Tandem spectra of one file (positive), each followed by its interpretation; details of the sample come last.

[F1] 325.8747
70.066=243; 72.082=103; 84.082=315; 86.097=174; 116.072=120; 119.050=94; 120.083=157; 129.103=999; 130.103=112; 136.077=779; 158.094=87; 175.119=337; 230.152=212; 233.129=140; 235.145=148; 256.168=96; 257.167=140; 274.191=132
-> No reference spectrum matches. Formula: undetermined. By mass alone: 116.072 C5H10NO2+, 86.097 C5H12N+, 72.082 C4H10N+, 70.066 C4H8N+. Possible markers: 86.097 (leucine or isoleucine immonium), 70.066 (proline immonium). Eluted at 2.9 min.

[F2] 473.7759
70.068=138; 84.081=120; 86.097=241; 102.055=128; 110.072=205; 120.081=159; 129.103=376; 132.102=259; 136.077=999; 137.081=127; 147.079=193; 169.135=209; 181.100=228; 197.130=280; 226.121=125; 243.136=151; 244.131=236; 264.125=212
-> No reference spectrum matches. Formula: undetermined. By mass alone: 102.055 C4H8NO2+, 86.097 C5H12N+, 84.081 C5H10N+. Possible markers: 86.097 (leucine or isoleucine immonium). Eluted at 2.9 min.

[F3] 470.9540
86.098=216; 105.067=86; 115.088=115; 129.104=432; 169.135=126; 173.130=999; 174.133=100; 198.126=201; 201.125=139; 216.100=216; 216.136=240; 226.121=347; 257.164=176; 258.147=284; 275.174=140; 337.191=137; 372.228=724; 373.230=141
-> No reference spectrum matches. Formula: undetermined. By mass alone: 115.088 C5H11N2O+. Eluted at 2.9 min.

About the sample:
Organism: Mus musculus
Mass spectrometer: impact
Study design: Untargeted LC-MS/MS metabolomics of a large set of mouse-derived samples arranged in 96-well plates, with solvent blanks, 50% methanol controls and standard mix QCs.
Sample metadata: method: C18 RP-UHPLC, Bruker Maxis Impact, positive mode LC-MS/MS
Accession: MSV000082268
